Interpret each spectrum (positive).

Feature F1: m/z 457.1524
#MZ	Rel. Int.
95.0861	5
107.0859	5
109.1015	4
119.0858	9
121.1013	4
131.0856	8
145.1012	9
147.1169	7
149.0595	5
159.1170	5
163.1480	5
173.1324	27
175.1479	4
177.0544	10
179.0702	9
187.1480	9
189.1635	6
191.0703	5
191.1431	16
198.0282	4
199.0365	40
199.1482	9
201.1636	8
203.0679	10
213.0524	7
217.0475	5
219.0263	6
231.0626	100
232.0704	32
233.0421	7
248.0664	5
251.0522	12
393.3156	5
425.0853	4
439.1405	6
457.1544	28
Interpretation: By mass alone: 173.1324 C13H17+, 159.1170 C12H15+, 147.1169 C11H15+, 145.1012 C11H13+, 131.0856 C10H11+, 119.0858 C9H11+. No formula scored well. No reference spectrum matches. Eluted at 229 s.

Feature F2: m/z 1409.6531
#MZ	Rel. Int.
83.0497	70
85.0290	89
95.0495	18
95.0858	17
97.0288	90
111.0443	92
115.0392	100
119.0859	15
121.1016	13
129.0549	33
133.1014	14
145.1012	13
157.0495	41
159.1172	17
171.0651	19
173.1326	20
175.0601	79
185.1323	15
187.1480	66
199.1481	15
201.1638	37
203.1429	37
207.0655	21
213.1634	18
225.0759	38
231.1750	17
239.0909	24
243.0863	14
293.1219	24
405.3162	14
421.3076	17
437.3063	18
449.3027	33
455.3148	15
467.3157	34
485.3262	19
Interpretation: By mass alone: 173.1326 C13H17+, 159.1172 C12H15+, 145.1012 C11H13+, 133.1014 C10H13+, 129.0549 C6H9O3+, 121.1016 C9H13+, 119.0859 C9H11+, 115.0392 C5H7O3+, 111.0443 C6H7O2+, 97.0288 C5H5O2+, 95.0858 C7H11+, 95.0495 C6H7O+, 85.0290 C4H5O2+, 83.0497 C5H7O+. No formula scored well. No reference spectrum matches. Eluted at 231 s.

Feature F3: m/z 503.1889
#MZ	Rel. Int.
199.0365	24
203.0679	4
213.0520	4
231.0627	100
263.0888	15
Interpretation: Ion formula probably C24H32NaO10+. Eluted at 228 s.
Annotated peaks: 263.0888 C12H16NaO5+ | 231.0627 C11H12NaO4+ | 213.0520 C11H10NaO3+ | 199.0365 C10H8NaO3+

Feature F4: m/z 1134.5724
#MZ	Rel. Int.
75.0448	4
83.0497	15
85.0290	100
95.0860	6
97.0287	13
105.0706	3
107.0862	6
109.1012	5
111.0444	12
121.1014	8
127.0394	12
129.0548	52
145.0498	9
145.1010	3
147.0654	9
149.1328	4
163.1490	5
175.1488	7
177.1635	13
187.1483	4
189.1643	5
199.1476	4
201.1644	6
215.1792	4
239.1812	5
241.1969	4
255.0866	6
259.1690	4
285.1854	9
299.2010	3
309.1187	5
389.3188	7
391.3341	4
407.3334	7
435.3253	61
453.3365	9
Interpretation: Likely formula C54H84O24 ([M+NH4]+, ion C54H88NO24+). Eluted at 229 s.
Annotated peaks: 453.3365 C30H45O3+ | 309.1187 C12H21O9+ | 285.1854 C19H25O2+ | 259.1690 C17H23O2+ | 255.0866 C12H15O6+ | 215.1792 C16H23+ | 201.1644 C15H21+ | 199.1476 C15H19+ | 189.1643 C14H21+ | 177.1635 C13H21+ | 175.1488 C13H19+ | 163.1490 C12H19+ | 147.0654 C6H11O4+ | 145.0498 C6H9O4+ | 129.0548 C6H9O3+ | 127.0394 C6H7O3+ | 121.1014 C9H13+ | 111.0444 C6H7O2+ | 109.1012 C8H13+ | 107.0862 C8H11+ | 97.0287 C5H5O2+ | 95.0860 C7H11+ | 85.0290 C4H5O2+ | 83.0497 C5H7O+ | 75.0448 C3H7O2+

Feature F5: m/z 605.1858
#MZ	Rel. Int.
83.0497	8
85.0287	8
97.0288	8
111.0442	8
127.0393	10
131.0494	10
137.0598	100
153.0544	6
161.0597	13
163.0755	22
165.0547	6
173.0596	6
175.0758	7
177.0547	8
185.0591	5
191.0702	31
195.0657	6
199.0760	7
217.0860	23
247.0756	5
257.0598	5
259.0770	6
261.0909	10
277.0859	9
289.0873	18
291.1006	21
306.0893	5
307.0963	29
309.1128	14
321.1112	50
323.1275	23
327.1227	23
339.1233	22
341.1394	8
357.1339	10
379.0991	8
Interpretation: Likely formula C29H32O14 ([M+H]+, ion C29H33O14+). Eluted at 232 s.
Annotated peaks: 357.1339 C20H21O6+ | 341.1394 C20H21O5+ | 339.1233 C20H19O5+ | 327.1227 C19H19O5+ | 309.1128 C19H17O4+ | 307.0963 C19H15O4+ | 289.0873 C19H13O3+ | 277.0859 C18H13O3+ | 261.0909 C18H13O2+ | 259.0770 C18H11O2+ | 247.0756 C17H11O2+ | 217.0860 C13H13O3+ | 199.0760 C13H11O2+ | 195.0657 C10H11O4+ | 191.0702 C11H11O3+ | 177.0547 C10H9O3+ | 175.0758 C11H11O2+ | 173.0596 C11H9O2+ | 165.0547 C9H9O3+ | 163.0755 C10H11O2+ | 161.0597 C10H9O2+ | 153.0544 C8H9O3+ | 137.0598 C8H9O2+ | 131.0494 C9H7O+ | 127.0393 C6H7O3+ | 111.0442 C6H7O2+ | 97.0288 C5H5O2+ | 85.0287 C4H5O2+ | 83.0497 C5H7O+

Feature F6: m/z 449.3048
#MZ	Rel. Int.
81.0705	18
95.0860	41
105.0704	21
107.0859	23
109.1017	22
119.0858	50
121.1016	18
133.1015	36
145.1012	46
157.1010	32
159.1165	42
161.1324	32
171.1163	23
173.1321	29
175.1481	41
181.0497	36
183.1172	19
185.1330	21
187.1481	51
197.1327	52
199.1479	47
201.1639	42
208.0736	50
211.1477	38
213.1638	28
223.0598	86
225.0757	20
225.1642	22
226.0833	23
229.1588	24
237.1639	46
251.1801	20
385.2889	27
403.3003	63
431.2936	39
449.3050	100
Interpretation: The ion is C30H41O3+. Eluted at 233 s.
Annotated peaks: 449.3050 C30H41O3+ precursor | 403.3003 C29H39O+ (CH2O2 lost) | 385.2889 C29H37+ (CH2O2 + H2O lost) | 251.1801 C19H23+ | 237.1639 C18H21+ | 229.1588 C16H21O+ | 225.1642 C17H21+ | 213.1638 C16H21+ | 211.1477 C16H19+ | 201.1639 C15H21+ | 199.1479 C15H19+ | 197.1327 C15H17+ | 187.1481 C14H19+ | 185.1330 C14H17+ | 183.1172 C14H15+ | 175.1481 C13H19+ | 173.1321 C13H17+ | 171.1163 C13H15+ | 161.1324 C12H17+ | 159.1165 C12H15+ | 157.1010 C12H13+ | 145.1012 C11H13+ | 133.1015 C10H13+ | 121.1016 C9H13+ | 119.0858 C9H11+ | 109.1017 C8H13+ | 107.0859 C8H11+ | 105.0704 C8H9+ | 95.0860 C7H11+ | 81.0705 C6H9+

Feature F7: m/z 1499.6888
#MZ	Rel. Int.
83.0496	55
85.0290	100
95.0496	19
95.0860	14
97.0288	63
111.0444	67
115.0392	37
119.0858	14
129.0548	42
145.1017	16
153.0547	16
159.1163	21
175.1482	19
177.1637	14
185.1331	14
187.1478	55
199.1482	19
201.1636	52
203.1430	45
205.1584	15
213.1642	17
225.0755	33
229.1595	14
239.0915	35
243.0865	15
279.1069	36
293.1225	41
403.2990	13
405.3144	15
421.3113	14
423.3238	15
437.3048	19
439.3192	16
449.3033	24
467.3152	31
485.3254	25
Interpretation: By mass alone: 153.0547 C8H9O3+, 145.1017 C11H13+, 129.0548 C6H9O3+, 119.0858 C9H11+, 115.0392 C5H7O3+, 111.0444 C6H7O2+, 97.0288 C5H5O2+, 95.0860 C7H11+, 95.0496 C6H7O+, 85.0290 C4H5O2+, 83.0496 C5H7O+. No formula scored well. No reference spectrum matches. Eluted at 226 s.

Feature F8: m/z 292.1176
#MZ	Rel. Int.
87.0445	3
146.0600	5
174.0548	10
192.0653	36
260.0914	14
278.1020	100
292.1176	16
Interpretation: Likely formula C15H17NO5 ([M+H]+, ion C15H18NO5+). Eluted at 230 s.

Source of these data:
Organism or sample type: Stachytarpheta cayennensis
Acquired on: Q Exactive
Preparation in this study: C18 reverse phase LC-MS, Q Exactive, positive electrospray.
Sample metadata: method: C18 reverse phase, positive mode, Q Exactive; latitude and longitude as deposited: 21.64 N, 158.05 W; material: plant; extract: methanol-water (4:1)
Project: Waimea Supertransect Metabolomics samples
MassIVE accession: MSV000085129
